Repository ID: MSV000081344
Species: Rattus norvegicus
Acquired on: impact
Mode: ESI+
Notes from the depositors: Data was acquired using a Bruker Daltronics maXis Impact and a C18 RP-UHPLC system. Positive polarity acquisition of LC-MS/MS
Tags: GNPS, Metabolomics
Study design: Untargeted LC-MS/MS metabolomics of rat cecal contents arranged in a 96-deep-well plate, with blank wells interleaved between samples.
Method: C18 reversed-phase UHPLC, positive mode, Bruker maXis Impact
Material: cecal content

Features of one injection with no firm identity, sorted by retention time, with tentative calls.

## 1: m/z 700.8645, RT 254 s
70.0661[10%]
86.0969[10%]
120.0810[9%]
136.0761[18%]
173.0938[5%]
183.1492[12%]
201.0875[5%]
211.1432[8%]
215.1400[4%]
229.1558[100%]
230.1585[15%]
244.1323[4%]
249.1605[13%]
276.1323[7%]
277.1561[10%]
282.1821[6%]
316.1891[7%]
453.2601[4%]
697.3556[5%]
Fragments with one fitting formula: 120.0810 C8H10N+, 86.0969 C5H12N+, 70.0661 C4H8N+. Formula: undetermined. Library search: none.

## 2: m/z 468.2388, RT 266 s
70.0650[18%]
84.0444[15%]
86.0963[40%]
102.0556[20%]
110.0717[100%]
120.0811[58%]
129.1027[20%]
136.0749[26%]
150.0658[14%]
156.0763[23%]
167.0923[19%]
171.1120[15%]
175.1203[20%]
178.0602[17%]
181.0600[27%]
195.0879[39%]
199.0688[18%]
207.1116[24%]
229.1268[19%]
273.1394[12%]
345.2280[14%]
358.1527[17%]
Fragments with one fitting formula: 120.0811 C8H10N+, 102.0556 C4H8NO2+, 86.0963 C5H12N+, 70.0650 C4H8N+. Often a marker: 120.0811 (phenylalanine immonium), 86.0963 (leucine or isoleucine immonium), 70.0650 (proline immonium); isomers are possible. Formula: undetermined. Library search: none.

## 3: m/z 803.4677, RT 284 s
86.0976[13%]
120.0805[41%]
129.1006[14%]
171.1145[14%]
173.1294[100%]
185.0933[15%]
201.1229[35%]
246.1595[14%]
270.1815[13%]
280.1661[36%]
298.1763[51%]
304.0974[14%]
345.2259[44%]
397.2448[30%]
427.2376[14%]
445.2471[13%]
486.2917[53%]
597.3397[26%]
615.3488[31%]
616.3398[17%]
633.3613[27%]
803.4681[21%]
Fragments with one fitting formula: 86.0976 C5H12N+. Formula: undetermined. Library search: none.

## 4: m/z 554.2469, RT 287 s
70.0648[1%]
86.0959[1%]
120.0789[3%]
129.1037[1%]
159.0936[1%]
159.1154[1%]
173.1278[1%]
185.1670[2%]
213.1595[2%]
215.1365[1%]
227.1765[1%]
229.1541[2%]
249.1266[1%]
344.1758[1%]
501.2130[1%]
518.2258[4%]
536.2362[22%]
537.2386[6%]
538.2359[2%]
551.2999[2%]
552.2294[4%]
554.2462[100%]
Neutral losses: H2O to 536.2362, 2 H2O to 518.2258. Fragments with one fitting formula: 129.1037 C6H13N2O+, 86.0959 C5H12N+, 70.0648 C4H8N+. Formula: undetermined. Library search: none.

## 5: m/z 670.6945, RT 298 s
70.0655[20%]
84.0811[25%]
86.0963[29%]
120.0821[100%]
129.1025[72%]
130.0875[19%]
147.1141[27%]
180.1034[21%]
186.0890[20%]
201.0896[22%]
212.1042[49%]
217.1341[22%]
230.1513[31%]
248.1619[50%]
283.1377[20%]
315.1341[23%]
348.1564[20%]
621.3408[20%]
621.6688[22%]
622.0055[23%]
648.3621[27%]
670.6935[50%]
Fragments with one fitting formula: 86.0963 C5H12N+, 84.0811 C5H10N+, 70.0655 C4H8N+. Often a marker: 86.0963 (leucine or isoleucine immonium), 84.0811 (lysine or pipecolate immonium), 70.0655 (proline immonium); isomers are possible. Formula: undetermined. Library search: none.

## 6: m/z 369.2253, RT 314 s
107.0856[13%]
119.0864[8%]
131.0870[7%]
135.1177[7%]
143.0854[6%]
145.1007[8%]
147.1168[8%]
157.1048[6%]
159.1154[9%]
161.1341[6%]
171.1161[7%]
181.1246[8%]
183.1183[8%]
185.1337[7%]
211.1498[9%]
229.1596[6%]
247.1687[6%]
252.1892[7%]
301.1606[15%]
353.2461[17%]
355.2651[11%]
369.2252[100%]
C18H34NaO6+; most likely C18H34O6 as [M+Na]+. No structure assigned. This ion alone may not settle the call.
Peak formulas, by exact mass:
369.2252 precursor
301.1606 C13H26NaO6+ (C5H8 lost)
229.1596 C16H21O+
211.1498 C16H19+
185.1337 C14H17+
183.1183 C14H15+
161.1341 C12H17+
147.1168 C11H15+
145.1007 C11H13+
143.0854 C11H11+
135.1177 C10H15+
131.0870 C10H11+
119.0864 C9H11+
107.0856 C8H11+

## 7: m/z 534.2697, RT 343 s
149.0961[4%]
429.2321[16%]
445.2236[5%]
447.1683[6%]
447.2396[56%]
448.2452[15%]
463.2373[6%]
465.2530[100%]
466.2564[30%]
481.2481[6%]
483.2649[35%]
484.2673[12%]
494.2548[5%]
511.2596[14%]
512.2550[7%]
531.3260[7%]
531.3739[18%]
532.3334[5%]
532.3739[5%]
Tentative formulas, best first: C28H40NO9+ (75% of fragment height). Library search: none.

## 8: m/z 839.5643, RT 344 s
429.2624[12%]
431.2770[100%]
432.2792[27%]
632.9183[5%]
The ion is C48H80NaO10+. A better scan would help confirm this.

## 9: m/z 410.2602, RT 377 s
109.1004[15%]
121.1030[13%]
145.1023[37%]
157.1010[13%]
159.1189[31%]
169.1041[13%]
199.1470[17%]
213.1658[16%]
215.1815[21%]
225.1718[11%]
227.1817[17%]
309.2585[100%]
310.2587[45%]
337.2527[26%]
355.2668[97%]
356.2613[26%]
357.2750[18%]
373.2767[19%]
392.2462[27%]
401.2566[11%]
Fragments with one fitting formula: 145.1023 C11H13+, 121.1030 C9H13+. Formula: undetermined. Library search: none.

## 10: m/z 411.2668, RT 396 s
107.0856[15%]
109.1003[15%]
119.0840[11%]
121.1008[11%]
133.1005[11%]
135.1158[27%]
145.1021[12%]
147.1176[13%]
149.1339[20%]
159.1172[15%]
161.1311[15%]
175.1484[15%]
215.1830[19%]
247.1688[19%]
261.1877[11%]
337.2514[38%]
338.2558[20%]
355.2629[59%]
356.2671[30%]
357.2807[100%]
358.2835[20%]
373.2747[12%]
Fragments with one fitting formula: 159.1172 C12H15+, 149.1339 C11H17+, 147.1176 C11H15+, 145.1021 C11H13+. Formula: undetermined. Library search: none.

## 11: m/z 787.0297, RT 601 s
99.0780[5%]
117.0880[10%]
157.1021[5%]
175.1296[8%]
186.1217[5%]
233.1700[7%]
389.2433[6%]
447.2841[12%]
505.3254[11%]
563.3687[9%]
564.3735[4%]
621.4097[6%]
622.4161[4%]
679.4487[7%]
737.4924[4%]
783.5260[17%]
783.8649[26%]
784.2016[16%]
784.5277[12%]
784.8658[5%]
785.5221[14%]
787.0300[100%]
Fragments with one fitting formula: 157.1021 C12H13+. Formula: undetermined. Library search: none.

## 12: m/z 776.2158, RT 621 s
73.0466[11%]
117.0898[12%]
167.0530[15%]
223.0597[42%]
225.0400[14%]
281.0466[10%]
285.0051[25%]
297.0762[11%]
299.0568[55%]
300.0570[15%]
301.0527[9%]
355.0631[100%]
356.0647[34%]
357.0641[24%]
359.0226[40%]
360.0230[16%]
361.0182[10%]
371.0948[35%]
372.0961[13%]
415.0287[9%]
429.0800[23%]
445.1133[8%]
Likely siloxane background ion. A better scan would help confirm this.

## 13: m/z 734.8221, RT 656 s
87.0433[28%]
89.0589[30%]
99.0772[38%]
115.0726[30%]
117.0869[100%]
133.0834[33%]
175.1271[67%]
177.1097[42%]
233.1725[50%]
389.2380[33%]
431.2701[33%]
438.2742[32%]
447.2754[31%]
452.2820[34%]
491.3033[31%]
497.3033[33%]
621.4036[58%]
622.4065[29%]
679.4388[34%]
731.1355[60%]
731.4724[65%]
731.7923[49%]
Fragments with one fitting formula: 89.0589 C4H9O2+, 87.0433 C4H7O2+. Often a marker: 89.0589 (polyethylene glycol unit); isomers are possible. Formula: undetermined. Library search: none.
